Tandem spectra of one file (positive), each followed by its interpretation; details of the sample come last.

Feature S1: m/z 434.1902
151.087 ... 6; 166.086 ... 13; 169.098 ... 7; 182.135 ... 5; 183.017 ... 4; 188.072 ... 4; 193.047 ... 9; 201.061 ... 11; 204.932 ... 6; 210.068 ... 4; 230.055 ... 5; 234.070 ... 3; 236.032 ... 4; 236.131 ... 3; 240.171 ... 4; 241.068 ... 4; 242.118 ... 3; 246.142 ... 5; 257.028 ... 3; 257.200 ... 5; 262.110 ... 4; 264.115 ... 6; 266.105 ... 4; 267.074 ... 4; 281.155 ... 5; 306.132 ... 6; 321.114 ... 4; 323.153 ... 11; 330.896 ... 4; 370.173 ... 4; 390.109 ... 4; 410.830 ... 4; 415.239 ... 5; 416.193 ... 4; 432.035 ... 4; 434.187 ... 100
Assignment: Precursor loses CH2O2 + H2O to 370.173. No confident formula. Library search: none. Retention time: 0.7 min.

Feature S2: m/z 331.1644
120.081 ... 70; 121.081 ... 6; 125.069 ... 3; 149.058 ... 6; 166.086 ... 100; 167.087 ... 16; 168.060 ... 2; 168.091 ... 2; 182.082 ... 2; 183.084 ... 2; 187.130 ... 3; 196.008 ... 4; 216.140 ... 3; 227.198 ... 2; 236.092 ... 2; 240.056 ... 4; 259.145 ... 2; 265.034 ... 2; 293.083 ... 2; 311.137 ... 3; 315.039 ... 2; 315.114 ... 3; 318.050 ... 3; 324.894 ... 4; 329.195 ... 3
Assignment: Possibly a dimer of the ion at 166.086. Small ions: 166.086 C9H12NO2+, 120.081 C8H10N+. Commonly read as 120.081 (phenylalanine immonium), though other structures fit. No confident formula. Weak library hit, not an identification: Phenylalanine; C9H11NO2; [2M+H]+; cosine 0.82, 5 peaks. Retention time: 0.7 min.

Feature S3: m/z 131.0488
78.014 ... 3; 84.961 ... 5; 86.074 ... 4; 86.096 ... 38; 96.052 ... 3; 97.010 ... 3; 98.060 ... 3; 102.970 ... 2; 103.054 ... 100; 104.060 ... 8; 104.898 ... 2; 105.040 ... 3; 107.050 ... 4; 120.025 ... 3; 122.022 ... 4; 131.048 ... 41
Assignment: Precursor loses CO to 103.054. Small ions: 103.054 C8H7+. No confident formula. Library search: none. Retention time: 0.7 min.

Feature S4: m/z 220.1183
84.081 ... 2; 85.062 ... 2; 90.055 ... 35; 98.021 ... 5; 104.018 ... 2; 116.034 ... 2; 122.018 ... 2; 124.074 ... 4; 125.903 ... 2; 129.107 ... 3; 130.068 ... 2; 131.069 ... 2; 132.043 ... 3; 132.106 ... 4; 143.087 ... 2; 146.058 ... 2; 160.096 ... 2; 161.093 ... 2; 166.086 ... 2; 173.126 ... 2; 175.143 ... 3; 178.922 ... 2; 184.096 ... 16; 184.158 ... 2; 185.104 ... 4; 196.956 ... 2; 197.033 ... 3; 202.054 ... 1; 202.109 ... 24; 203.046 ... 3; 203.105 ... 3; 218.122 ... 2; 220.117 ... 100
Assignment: Precursor loses 2 H2O to 184.096. Likely pantothenic acid, CC(C)(CO)C(O)C(=O)NCCC(=O)O (C9H17NO5, [M+H]+). Likely class: Organooxygen compounds. A better scan would help confirm this. Retention time: 0.8 min.
Ranked candidates for C9H17NO5 [M+H]+: pantothenic acid, CC(C)(CO)C(O)C(=O)NCCC(=O)O 87%; not listed 13%

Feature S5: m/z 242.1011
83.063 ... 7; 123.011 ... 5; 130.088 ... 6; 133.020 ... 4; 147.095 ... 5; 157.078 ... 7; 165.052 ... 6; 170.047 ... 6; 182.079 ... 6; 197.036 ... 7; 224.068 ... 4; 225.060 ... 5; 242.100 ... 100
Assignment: The ion is C10H13N5NaO+. Another ion of the same compound would help confirm this. Retention time: 0.9 min.

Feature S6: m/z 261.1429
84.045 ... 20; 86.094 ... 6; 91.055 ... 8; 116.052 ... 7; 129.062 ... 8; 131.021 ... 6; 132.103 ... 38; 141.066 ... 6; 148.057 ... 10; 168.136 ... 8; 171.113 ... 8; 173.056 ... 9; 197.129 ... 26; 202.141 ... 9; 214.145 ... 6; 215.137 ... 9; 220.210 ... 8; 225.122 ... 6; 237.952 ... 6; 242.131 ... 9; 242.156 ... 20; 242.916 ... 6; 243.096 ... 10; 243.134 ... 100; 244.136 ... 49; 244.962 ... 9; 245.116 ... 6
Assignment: Small ions: 173.056 C6H9N2O4+, 171.113 C8H15N2O2+, 84.045 C4H6NO+. Commonly read as 84.045 (glutamate or glutamine fragment), though other structures fit. No confident formula. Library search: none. Retention time: 0.9 min.

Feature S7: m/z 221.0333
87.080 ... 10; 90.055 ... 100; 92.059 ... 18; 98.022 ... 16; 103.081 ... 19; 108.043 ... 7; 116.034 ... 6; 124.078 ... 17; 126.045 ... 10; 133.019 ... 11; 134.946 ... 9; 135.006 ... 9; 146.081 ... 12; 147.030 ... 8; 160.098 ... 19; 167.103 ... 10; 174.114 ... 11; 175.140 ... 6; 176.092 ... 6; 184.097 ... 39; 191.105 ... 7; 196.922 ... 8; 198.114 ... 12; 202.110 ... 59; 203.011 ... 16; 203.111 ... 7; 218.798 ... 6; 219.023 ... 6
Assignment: Small ions: 116.034 C4H6NO3+, 90.055 C3H8NO2+. No confident formula. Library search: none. Retention time: 1.0 min.

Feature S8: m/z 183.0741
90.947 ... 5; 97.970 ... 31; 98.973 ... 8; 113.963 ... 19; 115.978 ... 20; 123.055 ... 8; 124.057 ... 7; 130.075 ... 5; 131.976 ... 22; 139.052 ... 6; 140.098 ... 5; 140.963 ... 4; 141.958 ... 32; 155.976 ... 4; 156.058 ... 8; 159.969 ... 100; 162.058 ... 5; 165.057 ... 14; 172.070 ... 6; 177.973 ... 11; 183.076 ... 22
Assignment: Likely inorganic or metal-containing ion. Retention time: 1.1 min.

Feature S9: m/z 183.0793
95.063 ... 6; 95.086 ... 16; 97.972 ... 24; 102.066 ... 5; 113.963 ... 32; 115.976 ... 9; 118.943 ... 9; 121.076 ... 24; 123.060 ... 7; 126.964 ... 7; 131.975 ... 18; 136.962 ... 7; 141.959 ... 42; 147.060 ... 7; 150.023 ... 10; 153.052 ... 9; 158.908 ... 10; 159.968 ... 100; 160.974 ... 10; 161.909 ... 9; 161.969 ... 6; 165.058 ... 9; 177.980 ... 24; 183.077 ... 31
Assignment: Likely inorganic or metal-containing ion. Retention time: 1.1 min.

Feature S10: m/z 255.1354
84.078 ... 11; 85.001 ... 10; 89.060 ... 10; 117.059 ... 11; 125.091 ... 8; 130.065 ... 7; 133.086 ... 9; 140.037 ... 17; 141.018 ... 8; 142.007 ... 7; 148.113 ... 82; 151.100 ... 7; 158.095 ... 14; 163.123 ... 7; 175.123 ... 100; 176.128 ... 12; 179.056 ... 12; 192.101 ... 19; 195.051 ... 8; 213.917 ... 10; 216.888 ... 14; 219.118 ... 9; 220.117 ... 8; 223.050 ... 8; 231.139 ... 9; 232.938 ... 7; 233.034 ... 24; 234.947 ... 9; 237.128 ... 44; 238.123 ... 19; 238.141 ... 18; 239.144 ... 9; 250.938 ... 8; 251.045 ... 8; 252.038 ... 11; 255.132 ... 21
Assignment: Small ions: 141.018 C6H5O4+, 133.086 C6H13O3+, 89.060 C4H9O2+. No confident formula. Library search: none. Retention time: 1.2 min.

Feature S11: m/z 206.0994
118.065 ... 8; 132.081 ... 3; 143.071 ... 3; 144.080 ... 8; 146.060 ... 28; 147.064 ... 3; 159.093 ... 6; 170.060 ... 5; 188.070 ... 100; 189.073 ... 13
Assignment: Small ions: 144.080 C10H10N+, 118.065 C8H8N+. No confident formula. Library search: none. Retention time: 1.6 min.

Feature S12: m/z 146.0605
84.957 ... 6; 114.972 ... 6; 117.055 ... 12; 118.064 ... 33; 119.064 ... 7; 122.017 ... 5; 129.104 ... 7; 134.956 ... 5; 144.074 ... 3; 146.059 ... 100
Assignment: Precursor loses CO to 118.064. Ion formula probably C9H8NO+. A better scan would help confirm this. Retention time: 1.6 min.

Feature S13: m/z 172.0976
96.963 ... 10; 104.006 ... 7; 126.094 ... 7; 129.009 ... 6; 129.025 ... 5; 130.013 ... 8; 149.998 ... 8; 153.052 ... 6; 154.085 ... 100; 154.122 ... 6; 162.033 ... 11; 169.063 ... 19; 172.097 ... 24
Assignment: Ion formula probably C8H14NO3+. A better scan would help confirm this. Retention time: 1.8 min.

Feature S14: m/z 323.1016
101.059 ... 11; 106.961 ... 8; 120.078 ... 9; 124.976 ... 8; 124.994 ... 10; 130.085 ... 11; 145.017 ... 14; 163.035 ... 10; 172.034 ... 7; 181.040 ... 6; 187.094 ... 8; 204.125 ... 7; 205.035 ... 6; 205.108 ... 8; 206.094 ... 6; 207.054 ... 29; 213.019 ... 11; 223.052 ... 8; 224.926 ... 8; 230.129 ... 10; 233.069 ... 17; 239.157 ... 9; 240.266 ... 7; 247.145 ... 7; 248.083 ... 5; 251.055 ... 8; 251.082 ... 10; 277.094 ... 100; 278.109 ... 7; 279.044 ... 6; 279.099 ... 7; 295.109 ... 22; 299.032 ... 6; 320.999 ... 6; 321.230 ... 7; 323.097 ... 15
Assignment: Ion formula probably C18H15N2O4+. A better scan would help confirm this. Retention time: 1.8 min.

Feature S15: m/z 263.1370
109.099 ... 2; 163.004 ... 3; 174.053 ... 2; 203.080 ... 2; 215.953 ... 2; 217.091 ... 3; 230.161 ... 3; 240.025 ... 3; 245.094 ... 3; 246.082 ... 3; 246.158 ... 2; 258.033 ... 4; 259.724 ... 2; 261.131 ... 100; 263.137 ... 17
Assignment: Ion formula probably C12H20N2NaO3+. Another ion of the same compound would help confirm this. Retention time: 1.9 min.

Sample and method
Organism: Homo sapiens
Instrument: maXis impact HD
Run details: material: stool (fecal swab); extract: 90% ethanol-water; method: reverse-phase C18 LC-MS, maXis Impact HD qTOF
Dataset: American Gut Phase 1 - Metabolomics
Keywords: human, stool, fecal, metabolome
